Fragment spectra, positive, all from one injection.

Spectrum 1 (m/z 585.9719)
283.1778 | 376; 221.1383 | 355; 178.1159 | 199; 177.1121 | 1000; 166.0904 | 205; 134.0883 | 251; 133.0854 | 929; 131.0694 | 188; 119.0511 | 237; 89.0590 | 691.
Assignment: Small ions: 89.0590 C4H9O2+. Possible markers: 89.0590 (polyethylene glycol unit). RT = 7.4 min

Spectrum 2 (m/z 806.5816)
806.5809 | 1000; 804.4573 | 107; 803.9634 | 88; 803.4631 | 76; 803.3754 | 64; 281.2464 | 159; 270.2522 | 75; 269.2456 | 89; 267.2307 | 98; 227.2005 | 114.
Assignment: Unassigned. RT = 9.3 min

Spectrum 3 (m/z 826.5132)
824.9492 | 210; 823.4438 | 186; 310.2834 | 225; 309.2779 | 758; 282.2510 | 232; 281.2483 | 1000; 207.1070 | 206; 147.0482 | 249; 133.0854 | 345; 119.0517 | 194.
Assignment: Unassigned. RT = 9.9 min

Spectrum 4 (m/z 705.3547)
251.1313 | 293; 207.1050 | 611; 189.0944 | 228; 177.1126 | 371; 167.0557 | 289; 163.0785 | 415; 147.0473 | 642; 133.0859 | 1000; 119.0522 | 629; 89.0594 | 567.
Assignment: Small ions: 89.0594 C4H9O2+. Possible markers: 89.0594 (polyethylene glycol unit). RT = 8.1 min

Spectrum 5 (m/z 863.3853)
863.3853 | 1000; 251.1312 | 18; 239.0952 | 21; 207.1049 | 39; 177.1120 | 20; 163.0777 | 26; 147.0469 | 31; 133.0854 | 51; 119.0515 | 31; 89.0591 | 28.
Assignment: Small ions: 89.0591 C4H9O2+. Possible markers: 89.0591 (polyethylene glycol unit). RT = 9.4 min

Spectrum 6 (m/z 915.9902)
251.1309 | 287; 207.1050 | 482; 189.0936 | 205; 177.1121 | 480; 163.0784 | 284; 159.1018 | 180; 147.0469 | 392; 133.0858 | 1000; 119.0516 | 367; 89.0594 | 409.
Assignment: Small ions: 89.0594 C4H9O2+. Possible markers: 89.0594 (polyethylene glycol unit). RT = 8.5 min

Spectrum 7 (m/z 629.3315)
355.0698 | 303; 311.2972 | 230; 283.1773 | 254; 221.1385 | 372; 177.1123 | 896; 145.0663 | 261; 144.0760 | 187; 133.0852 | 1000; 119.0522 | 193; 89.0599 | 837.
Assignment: Small ions: 144.0760 C5H10N3O2+, 89.0599 C4H9O2+. Possible markers: 89.0599 (polyethylene glycol unit). RT = 7.4 min

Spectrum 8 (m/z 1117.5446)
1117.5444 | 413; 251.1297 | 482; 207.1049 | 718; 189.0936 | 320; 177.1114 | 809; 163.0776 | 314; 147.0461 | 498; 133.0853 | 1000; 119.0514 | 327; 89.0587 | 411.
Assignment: No annotation. RT = 9.8 min

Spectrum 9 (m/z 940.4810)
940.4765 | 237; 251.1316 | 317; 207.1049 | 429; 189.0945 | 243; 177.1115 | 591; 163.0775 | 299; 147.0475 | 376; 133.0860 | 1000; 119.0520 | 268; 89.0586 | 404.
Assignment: Not annotated. RT = 8.5 min

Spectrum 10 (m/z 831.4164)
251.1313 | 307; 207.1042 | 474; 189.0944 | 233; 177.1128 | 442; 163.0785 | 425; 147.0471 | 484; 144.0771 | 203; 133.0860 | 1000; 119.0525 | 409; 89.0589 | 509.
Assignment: Small ions: 89.0589 C4H9O2+. Possible markers: 89.0589 (polyethylene glycol unit). RT = 8.5 min

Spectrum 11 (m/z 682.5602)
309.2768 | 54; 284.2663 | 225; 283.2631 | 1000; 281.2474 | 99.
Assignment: Tentative composition C40H76NO7+. Confidence 0.53. RT = 9.6 min.
Peak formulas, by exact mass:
m/z 281.2474 C18H33O2+
m/z 283.2631 C18H35O2+

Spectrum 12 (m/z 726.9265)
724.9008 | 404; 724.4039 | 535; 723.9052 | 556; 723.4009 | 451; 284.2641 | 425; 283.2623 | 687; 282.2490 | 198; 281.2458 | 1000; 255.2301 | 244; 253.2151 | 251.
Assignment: No annotation. RT = 9.7 min

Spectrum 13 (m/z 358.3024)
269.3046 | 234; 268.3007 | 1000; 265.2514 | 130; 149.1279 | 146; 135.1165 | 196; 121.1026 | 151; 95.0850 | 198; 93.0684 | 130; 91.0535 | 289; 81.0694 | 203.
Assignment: Small ions: 149.1279 C6H17N2O2+, 135.1165 C10H15+, 95.0850 C7H11+, 91.0535 C7H7+, 81.0694 C6H9+. Possible markers: 91.0535 (benzyl or tropylium). RT = 7.3 min

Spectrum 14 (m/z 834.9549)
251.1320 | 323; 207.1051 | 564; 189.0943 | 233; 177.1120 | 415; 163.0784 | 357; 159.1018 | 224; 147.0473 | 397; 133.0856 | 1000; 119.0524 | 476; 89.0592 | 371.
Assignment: Small ions: 89.0592 C4H9O2+. Possible markers: 89.0592 (polyethylene glycol unit). RT = 8.0 min

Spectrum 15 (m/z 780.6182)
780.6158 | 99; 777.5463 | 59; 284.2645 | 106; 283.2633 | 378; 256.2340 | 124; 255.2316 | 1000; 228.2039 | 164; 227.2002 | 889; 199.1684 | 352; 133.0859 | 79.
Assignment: Ion C42H86NO11+, likely [M+NH4]+ of C42H82O11; structure open. Likely class: Glycerolipids. A better scan would help confirm this. Confidence 0.91. RT = 9.2 min.
Ranked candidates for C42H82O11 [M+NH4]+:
CCCCCCCCCCCCCC(=O)OCCOCCOCCOCCOCCOCCOCCOCCOC(=O)CCCCCCCCCCC (in silico) (19%)
something else (81%)
Peak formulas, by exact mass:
m/z 199.1684 C12H23O2+
m/z 227.2002 C14H27O2+
m/z 255.2316 C16H31O2+
m/z 283.2633 C18H35O2+
m/z 780.6158 C42H86NO11+ (precursor)

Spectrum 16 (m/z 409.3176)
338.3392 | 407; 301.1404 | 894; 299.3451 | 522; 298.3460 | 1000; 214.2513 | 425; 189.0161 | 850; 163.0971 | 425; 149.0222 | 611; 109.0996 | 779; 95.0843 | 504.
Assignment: Unknown. RT = 8.3 min

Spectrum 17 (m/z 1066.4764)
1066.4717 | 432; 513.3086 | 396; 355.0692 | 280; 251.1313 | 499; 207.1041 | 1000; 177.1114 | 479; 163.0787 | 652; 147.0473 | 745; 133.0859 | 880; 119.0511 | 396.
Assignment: Unassigned. RT = 8.3 min

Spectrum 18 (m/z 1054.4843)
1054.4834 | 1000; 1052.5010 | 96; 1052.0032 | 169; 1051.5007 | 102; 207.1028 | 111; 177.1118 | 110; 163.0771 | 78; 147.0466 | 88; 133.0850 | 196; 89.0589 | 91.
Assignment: Small ions: 89.0589 C4H9O2+. Possible markers: 89.0589 (polyethylene glycol unit). RT = 9.8 min

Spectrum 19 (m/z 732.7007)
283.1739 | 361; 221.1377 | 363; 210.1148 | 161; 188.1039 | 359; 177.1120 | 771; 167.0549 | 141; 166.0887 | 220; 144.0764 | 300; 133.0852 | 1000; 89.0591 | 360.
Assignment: Small ions: 144.0764 C5H10N3O2+, 89.0591 C4H9O2+. Possible markers: 89.0591 (polyethylene glycol unit). RT = 8.8 min

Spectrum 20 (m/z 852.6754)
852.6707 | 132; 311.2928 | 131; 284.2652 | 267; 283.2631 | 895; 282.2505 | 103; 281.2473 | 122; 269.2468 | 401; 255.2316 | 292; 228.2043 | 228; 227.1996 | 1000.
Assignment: Ion C46H94NO12+, likely [M+NH4]+ of C46H90O12; structure open. Likely class: Glycerolipids. A better scan would help confirm this. Confidence 0.87. RT = 9.6 min.
Ranked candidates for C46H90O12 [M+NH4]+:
CCCCCCCCCCCCCCCC(=O)OCCOCCOCCOCCOCCOCCOCCOCCOCCOC(=O)CCCCCCCCCCC (39%)
CCCCCCCCCCCCCC(=O)OCCOCCOCCOCCOCCOCCOCCOCCOCCOC(=O)CCCCCCCCCCCCC (in silico) (5%)
something else (56%)
Peak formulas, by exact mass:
m/z 227.1996 C14H27O2+
m/z 255.2316 C16H31O2+
m/z 269.2468 C17H33O2+
m/z 281.2473 C18H33O2+
m/z 283.2631 C18H35O2+
m/z 311.2928 C20H39O2+
m/z 852.6707 C46H94NO12+ (precursor)

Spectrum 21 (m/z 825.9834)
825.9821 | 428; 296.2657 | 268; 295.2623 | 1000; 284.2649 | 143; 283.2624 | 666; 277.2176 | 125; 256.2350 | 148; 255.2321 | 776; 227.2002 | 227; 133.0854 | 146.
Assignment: Not annotated. RT = 9.3 min

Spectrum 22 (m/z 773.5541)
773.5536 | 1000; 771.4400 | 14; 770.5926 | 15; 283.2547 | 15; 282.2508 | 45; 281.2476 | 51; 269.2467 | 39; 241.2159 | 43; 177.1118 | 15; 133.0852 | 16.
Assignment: Unassigned. RT = 9.2 min

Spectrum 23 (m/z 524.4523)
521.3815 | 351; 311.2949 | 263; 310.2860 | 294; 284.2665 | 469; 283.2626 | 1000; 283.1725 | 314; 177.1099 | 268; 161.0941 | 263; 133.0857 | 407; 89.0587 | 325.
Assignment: Tentative composition C28H62NO7+. RT = 7.9 min

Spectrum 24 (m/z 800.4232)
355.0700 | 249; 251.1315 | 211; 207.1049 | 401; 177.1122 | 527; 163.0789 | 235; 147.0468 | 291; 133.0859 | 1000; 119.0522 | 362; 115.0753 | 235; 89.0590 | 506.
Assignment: Small ions: 89.0590 C4H9O2+. Possible markers: 89.0590 (polyethylene glycol unit). RT = 7.5 min

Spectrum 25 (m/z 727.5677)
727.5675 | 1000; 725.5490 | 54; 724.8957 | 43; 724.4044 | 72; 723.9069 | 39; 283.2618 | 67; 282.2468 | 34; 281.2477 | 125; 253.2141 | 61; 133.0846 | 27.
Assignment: No confident match or formula. RT = 9.7 min

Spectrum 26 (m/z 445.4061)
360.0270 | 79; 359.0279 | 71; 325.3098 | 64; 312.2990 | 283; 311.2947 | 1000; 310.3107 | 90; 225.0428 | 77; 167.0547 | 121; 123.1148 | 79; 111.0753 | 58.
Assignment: Tentative composition C30H53O2+. A better scan would help confirm this. Confidence 0.72. RT = 7.8 min.
Peak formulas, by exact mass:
m/z 311.2947 C20H39O2+
m/z 325.3098 C21H41O2+

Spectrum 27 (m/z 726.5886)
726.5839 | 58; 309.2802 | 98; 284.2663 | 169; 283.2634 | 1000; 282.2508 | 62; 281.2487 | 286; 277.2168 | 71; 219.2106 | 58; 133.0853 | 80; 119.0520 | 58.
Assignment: Tentative composition C42H80NO8+. Confidence 0.57. RT = 9.6 min.
Peak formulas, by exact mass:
m/z 219.2106 C16H27+
m/z 277.2168 C18H29O2+
m/z 281.2487 C18H33O2+
m/z 283.2634 C18H35O2+
m/z 309.2802 C20H37O2+
m/z 726.5839 C42H80NO8+ (precursor)

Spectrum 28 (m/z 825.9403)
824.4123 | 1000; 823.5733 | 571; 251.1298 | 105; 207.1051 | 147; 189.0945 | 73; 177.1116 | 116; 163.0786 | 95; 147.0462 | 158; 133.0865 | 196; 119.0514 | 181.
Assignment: Unassigned. RT = 7.4 min

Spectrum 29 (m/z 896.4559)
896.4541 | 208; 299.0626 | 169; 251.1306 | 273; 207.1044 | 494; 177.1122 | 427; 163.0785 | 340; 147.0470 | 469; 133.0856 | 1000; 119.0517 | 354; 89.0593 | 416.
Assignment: Small ions: 89.0593 C4H9O2+. Possible markers: 89.0593 (polyethylene glycol unit). RT = 8.5 min

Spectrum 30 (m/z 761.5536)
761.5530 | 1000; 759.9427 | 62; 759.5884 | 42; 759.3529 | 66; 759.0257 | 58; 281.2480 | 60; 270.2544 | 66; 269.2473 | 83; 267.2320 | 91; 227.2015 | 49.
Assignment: Not annotated. RT = 9.3 min

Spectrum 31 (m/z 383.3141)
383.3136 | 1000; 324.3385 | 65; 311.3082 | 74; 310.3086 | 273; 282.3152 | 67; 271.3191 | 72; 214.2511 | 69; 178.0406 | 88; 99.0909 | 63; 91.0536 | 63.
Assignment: Small ions: 99.0909 C5H11N2+, 91.0536 C7H7+. Possible markers: 91.0536 (benzyl or tropylium). RT = 7.6 min

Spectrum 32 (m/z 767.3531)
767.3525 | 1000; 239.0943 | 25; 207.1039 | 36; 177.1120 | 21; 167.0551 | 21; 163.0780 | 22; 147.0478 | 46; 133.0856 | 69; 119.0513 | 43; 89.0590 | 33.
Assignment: Small ions: 89.0590 C4H9O2+. Possible markers: 89.0590 (polyethylene glycol unit). RT = 8.6 min

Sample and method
Organism: Homo sapiens
MS platform: maXis
Study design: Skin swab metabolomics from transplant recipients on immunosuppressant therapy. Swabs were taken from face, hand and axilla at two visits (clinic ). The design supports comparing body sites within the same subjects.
Clinical group: transplant recipients, chronic illness
Extract: methanol 100%
Treatment: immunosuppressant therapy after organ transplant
Time: clinic visit
Side: Right
Material: hand skin swab
Method: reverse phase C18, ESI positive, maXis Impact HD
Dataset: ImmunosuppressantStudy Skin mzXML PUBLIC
